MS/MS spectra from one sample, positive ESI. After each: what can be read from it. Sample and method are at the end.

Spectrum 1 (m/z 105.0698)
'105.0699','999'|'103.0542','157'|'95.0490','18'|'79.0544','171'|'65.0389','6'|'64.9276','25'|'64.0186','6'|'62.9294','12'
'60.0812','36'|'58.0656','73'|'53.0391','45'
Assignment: Composition C8H9+; not identified further. Eluted at 8.0 min.

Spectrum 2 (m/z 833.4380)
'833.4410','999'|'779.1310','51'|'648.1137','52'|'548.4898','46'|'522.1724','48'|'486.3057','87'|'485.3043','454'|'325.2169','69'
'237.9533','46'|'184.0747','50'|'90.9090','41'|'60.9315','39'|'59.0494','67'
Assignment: Tentatively CC(C)(C)c1cc(C(C)(CC(=O)OCCOC(=O)CC(C)(c2ccc(O)c(C(C)(C)C)c2)c2ccc(O)c(C(C)(C)C)c2)c2ccc(O)c(C(C)(C)C)c2)ccc1O (C50H66O8, [M+K]+). This ion alone may not settle the call. Eluted at 8.0 min.
Annotated peaks: 833.4410 = precursor; 325.2169 = C22H29O2+; 59.0494 = C3H7O+

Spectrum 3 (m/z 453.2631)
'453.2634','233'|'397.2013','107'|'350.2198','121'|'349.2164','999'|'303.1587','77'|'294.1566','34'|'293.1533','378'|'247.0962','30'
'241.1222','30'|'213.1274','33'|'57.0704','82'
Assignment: Best ion formula, uncertain: C28H37O5+. Eluted at 8.0 min.
Annotated peaks: 453.2634 = precursor; 397.2013 = C24H29O5+; 349.2164 = C24H29O2+; 303.1587 = C18H23O4+; 293.1533 = C20H21O2+; 57.0704 = C4H9+

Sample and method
Sample origin: Mus musculus
Mass spectrometer: Q Exactive
Study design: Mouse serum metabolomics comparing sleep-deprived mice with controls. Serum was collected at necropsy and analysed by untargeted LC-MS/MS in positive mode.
Sample metadata: treatment: control (no sleep deprivation); strain: C57BL/6N; material: serum; extract: methanol-water (4:1); health: healthy; method: C18 reverse phase, positive mode, Q Exactive
Title: ONR Primary - plasma
